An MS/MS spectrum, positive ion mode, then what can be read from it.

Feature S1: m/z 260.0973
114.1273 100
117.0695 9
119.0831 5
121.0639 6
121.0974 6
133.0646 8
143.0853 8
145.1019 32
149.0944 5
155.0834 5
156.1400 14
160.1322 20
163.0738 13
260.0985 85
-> Best ion formula, uncertain: C13H16NaO4+. The selected precursor is its M+1 isotope peak. Elutes at 245 s.

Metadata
Source: Homo sapiens
MS platform: impact
Preparation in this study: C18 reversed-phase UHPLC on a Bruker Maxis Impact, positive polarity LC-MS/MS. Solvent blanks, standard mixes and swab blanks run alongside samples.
Material: Urine
Clinical group: non-type 1 diabetes
Method: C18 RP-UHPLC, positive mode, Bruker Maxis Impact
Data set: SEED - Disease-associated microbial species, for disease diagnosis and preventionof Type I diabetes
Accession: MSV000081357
